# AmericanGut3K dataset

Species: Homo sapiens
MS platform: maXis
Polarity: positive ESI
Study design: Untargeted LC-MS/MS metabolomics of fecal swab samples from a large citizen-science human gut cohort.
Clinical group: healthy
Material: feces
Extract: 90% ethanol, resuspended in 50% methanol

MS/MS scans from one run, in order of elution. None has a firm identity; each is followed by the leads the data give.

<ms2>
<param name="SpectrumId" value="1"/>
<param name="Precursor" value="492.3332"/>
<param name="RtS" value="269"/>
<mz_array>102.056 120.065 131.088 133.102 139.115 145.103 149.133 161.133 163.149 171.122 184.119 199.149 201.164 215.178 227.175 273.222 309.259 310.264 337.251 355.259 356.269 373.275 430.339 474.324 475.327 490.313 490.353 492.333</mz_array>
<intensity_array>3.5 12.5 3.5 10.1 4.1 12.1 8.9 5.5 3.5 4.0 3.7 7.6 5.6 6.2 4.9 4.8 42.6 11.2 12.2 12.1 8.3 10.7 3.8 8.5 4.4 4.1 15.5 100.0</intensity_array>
<label>"C4H8NO2+" "C4H10NO3+" "" "C10H13+" "" "C11H13+" "C11H17+" "C12H17+" "C12H19+" "" "" "C15H19+" "C15H21+" "" "" "C19H29O+" "C23H33+" "" "" "" "" "C24H37O3+" "" "C28H44NO5+ (loss of H2O)" "" "" "" "precursor"</label>
</ms2>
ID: C28H46NO6+; most likely C28H45NO6 as [M+H]+. No structure assigned. Likely class: Steroids and steroid derivatives.

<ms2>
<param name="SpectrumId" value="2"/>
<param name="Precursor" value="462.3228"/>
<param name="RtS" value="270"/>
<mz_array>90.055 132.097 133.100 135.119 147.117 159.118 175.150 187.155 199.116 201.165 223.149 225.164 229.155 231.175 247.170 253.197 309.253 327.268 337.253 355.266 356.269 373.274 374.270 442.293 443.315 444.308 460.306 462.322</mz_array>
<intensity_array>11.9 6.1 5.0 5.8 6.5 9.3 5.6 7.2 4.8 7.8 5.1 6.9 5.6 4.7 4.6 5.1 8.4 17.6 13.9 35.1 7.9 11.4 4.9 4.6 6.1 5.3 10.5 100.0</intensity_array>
<label>"C3H8NO2+" "" "" "C10H15+" "C11H15+" "C12H15+" "C13H19+" "" "" "C15H21+" "C17H19+" "C17H21+" "" "C16H23O+" "C16H23O2+" "C19H25+" "" "C23H35O+" "C24H33O+" "C24H35O2+" "" "C24H37O3+ (loss of C3H7NO2)" "C23H36NO3+ (loss of C4H8O2)" "" "" "" "" "precursor"</label>
</ms2>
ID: C27H44NO5+; most likely C27H43NO5 as [M+H]+. No structure assigned. Likely class: Steroids and steroid derivatives.

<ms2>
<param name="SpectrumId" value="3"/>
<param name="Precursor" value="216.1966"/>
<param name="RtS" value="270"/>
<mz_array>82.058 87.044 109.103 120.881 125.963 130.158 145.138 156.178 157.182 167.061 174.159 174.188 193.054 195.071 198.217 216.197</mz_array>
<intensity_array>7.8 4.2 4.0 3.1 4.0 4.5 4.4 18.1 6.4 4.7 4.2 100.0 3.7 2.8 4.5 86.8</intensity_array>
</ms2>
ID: The ion is C12H26NO2+. This scan alone may not settle the call. Some main peaks are unassigned, so the spectrum may be mixed.

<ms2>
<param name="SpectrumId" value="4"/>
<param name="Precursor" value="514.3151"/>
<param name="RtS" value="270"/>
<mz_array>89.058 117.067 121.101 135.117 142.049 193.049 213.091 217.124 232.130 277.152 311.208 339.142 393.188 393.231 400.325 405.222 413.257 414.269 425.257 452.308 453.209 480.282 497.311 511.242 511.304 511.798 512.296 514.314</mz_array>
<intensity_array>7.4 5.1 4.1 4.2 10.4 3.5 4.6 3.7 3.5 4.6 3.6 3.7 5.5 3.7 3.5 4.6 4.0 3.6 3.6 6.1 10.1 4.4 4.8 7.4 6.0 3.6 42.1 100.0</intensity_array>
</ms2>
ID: Best ion formula, uncertain: C28H45NNaO6+. This scan alone may not settle the call.

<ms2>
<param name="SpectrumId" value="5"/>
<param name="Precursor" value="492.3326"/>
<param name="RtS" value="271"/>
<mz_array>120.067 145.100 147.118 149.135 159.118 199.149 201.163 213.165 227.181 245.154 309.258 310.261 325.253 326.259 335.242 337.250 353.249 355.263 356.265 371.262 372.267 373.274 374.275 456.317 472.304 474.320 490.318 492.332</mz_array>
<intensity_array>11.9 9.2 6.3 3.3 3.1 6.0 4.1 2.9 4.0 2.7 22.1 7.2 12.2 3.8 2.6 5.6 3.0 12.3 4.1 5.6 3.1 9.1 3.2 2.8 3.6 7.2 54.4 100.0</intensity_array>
<label>"C4H10NO3+" "C11H13+" "C11H15+" "" "C12H15+" "C15H19+" "C15H21+" "C16H21+" "C17H23+" "C16H21O2+" "C23H33+" "" "C23H33O+" "" "C17H35O6+" "" "" "C24H35O2+" "" "C24H35O3+" "" "C24H37O3+" "" "" "" "C28H44NO5+ (loss of H2O)" "" "precursor"</label>
</ms2>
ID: C28H46NO6+; most likely C28H45NO6 as [M+H]+. No structure assigned. Likely class: Steroids and steroid derivatives.

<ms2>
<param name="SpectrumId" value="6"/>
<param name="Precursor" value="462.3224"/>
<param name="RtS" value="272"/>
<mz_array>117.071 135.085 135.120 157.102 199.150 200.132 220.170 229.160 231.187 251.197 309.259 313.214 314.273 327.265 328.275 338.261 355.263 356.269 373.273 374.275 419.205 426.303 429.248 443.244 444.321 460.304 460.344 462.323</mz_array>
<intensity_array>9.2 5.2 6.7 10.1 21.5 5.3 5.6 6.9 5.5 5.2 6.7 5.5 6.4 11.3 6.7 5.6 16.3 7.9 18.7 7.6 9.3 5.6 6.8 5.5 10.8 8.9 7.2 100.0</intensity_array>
<label>"C9H9+" "" "" "C12H13+" "C15H19+" "" "C14H22NO+" "C16H21O+" "" "" "C23H33+" "" "C18H36NO3+" "" "" "" "C24H35O2+" "" "C24H37O3+ (loss of C3H7NO2)" "" "" "C27H40NO3+ (loss of 2 H2O)" "" "" "" "" "" "precursor"</label>
</ms2>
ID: Best ion formula, uncertain: C27H44NO5+.

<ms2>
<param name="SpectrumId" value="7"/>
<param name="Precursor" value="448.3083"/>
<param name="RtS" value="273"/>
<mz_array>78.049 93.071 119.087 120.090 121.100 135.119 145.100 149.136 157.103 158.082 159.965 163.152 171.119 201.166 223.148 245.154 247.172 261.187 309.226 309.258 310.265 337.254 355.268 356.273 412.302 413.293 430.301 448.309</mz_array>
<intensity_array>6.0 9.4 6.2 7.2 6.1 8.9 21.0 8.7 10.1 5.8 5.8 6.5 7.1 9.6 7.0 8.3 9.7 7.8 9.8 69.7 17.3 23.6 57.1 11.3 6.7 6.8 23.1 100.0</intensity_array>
<label>"" "C7H9+" "C9H11+" "" "" "" "" "" "C12H13+" "C7H12NO3+" "" "" "C13H15+" "C15H21+" "C17H19+" "C16H21O2+" "C16H23O2+" "C17H25O2+" "" "C23H33+" "" "C24H33O+" "C24H35O2+ (loss of C2H7NO3)" "" "" "" "C26H40NO4+ (loss of H2O)" "precursor"</label>
</ms2>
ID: C26H42NO5+; most likely C26H41NO5 as [M+H]+. No structure assigned. Likely class: Steroids and steroid derivatives.
Structure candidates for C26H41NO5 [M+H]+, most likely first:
CC(CCC(=O)NCC(=O)O)C1CCC2C3CCC4CC(O)CCC4(C)C3CC(=O)C12C (in silico): 0.13
CC(CCC(=O)O)C1CCC2C3CCC4CC(NCC(=O)O)CCC4(C)C3CC(=O)C12C (in silico): 0.03
something else: 0.84

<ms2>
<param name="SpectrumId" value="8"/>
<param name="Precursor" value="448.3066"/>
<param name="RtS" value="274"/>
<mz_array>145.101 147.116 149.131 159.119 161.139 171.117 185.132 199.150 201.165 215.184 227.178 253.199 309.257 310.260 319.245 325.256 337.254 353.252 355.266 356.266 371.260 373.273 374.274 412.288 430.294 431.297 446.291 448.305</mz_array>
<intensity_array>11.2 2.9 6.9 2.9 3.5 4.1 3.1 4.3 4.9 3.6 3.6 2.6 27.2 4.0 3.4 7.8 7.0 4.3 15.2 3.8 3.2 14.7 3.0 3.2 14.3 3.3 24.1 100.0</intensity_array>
<label>"C11H13+" "C11H15+" "" "C12H15+" "" "C13H15+" "C14H17+" "C15H19+" "C15H21+" "" "" "" "C23H33+" "" "C24H31+" "C23H33O+" "C24H33O+" "C24H33O2+ (loss of C2H9NO3)" "C24H35O2+ (loss of C2H7NO3)" "" "C24H35O3+ (loss of C2H7NO2)" "C24H37O3+ (loss of C2H5NO2)" "" "C26H38NO3+ (loss of 2 H2O)" "C26H40NO4+ (loss of H2O)" "" "" "precursor"</label>
</ms2>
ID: The ion is C26H42NO5+. This scan alone may not settle the call.

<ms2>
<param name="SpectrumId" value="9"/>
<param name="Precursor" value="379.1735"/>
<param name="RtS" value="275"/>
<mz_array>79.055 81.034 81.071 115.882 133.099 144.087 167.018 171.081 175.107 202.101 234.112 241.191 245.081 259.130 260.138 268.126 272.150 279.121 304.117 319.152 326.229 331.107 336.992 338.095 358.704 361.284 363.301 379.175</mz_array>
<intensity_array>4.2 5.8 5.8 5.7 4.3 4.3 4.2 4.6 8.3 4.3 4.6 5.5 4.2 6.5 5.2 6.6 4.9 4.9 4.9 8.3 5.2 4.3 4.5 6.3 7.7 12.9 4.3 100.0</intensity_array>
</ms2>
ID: The ion is C18H28NaO7+. This scan alone may not settle the call.

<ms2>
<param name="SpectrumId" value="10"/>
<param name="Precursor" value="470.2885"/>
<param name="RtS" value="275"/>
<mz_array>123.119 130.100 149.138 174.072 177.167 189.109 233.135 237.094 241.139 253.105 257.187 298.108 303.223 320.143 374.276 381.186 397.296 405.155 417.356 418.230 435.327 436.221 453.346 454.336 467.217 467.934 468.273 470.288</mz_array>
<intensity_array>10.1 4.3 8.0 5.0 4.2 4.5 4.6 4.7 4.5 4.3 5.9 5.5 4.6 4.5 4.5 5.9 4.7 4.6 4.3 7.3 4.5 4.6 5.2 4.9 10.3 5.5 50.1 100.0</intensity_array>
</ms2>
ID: Best ion formula, uncertain: C26H41NNaO5+. This scan alone may not settle the call.

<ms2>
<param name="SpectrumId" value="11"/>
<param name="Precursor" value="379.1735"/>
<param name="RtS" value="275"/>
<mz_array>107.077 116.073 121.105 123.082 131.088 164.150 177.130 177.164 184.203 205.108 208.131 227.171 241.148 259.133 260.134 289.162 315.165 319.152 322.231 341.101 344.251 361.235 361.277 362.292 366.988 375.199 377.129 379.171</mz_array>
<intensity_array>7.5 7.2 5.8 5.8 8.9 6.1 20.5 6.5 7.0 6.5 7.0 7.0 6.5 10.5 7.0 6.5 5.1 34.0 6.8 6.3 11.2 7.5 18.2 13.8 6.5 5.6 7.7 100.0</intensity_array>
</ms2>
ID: The ion is C18H28NaO7+. This scan alone may not settle the call.

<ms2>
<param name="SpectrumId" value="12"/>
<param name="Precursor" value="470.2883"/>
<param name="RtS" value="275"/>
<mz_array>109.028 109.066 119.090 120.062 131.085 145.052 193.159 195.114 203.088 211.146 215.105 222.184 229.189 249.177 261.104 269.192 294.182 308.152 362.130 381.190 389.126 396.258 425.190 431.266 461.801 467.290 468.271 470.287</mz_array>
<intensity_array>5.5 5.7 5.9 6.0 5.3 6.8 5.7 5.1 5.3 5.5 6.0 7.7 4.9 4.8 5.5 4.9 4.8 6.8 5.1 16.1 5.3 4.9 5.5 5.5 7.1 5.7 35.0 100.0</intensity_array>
<label>"" "C7H9O+" "" "" "C10H11+" "" "" "" "C7H16NaO5+" "" "C12H16NaO2+" "" "" "" "" "C19H25O+" "" "C16H22NO5+" "" "" "" "C25H34NO3+ (loss of CH7NaO2)" "" "" "" "" "" "precursor"</label>
</ms2>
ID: Best ion formula, uncertain: C26H41NNaO5+. This scan alone may not settle the call.

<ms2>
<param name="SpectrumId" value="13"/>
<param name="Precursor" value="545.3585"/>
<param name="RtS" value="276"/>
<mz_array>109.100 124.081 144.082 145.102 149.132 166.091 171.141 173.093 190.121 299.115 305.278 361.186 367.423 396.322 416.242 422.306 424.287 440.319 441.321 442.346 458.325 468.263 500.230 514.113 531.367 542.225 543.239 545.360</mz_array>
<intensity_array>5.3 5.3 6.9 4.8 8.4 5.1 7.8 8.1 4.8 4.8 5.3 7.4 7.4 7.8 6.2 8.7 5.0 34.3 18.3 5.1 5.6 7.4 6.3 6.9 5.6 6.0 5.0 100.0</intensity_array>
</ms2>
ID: Small ions: 144.082 C10H10N+. No formula scored well. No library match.

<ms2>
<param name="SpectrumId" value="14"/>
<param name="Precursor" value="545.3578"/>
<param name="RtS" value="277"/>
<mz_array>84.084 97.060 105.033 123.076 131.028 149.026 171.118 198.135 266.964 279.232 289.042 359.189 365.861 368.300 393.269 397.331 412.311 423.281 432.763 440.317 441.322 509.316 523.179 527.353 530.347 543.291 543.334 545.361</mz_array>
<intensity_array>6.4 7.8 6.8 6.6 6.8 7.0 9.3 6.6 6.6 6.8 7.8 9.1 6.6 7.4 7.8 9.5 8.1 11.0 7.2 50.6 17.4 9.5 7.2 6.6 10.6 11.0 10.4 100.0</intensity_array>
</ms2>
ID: Precursor loses H2O to 527.353. No formula scored well. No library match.

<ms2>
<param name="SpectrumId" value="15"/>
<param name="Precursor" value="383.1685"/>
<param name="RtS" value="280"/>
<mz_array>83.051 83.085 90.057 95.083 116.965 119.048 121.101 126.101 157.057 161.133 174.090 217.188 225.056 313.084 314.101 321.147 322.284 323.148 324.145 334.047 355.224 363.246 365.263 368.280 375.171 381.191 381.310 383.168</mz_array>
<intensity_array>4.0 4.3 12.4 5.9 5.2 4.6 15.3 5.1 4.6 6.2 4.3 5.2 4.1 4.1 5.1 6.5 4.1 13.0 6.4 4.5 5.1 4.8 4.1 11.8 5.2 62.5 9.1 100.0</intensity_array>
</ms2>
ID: Best ion formula, uncertain: C17H28NaO8+. This scan alone may not settle the call.

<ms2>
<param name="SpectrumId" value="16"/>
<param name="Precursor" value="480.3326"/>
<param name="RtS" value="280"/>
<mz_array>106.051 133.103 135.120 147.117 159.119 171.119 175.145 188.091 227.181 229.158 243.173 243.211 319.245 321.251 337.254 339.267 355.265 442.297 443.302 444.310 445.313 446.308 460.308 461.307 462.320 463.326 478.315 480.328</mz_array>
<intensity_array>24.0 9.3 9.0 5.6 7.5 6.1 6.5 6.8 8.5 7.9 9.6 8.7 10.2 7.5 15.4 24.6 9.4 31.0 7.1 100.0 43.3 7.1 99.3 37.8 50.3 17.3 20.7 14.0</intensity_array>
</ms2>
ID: The ion is C27H46NO6+.

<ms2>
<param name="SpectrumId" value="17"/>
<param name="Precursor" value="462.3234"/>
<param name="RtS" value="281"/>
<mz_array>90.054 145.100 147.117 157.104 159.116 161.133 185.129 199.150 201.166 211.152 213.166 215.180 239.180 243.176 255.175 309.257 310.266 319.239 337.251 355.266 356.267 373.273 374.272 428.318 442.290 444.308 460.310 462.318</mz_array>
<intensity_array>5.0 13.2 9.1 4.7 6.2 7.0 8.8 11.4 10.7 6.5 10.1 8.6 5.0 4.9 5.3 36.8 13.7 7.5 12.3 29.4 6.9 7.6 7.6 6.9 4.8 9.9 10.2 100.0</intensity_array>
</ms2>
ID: Small ions: 90.054 C3H8NO2+. No formula scored well. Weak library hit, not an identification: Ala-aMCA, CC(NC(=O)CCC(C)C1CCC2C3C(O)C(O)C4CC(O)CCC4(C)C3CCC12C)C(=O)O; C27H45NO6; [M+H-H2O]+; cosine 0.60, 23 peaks.

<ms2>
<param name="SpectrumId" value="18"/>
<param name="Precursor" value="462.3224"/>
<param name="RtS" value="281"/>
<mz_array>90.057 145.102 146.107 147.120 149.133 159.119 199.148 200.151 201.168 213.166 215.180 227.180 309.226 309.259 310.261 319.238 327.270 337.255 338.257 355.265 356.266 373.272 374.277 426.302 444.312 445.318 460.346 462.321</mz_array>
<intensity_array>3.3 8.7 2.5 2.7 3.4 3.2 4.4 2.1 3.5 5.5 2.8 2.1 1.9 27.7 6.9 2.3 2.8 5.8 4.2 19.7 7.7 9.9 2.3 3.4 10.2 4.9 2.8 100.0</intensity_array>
<label>"C3H8NO2+" "C11H13+" "" "" "C11H17+" "C12H15+" "C15H19+" "" "" "C16H21+" "C16H23+" "C17H23+" "" "C23H33+" "" "" "C23H35O+" "C24H33O+" "" "C24H35O2+" "" "C24H37O3+ (loss of C3H7NO2)" "" "C27H40NO3+ (loss of 2 H2O)" "C27H42NO4+ (loss of H2O)" "" "" "precursor"</label>
</ms2>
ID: C27H44NO5+; most likely C27H43NO5 as [M+H]+. No structure assigned.

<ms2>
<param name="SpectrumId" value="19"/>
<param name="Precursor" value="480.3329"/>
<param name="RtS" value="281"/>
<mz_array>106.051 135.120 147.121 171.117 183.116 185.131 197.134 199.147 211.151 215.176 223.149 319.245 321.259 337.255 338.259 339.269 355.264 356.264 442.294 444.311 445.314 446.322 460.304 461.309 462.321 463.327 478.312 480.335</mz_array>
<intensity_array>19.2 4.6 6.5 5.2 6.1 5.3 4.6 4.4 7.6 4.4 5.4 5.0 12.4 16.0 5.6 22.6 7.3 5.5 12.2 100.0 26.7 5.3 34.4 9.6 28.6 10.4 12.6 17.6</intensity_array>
<label>"C3H8NO3+" "" "" "C13H15+" "C14H15+" "" "C15H17+" "" "C16H19+" "" "C17H19+" "C24H31+" "C24H33+" "C24H33O+" "" "C24H35O+" "C24H35O2+" "" "" "C27H42NO4+ (loss of 2 H2O)" "" "" "" "" "C27H44NO5+ (loss of H2O)" "" "" "precursor"</label>
</ms2>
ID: Likely Ser-DCA, CC(CCC(=O)NC(CO)C(=O)O)C1CCC2C3CCC4CC(O)CCC4(C)C3CC(O)C12C or a close isomer (C27H45NO6, [M+H]+). Likely class: Steroids and steroid derivatives.
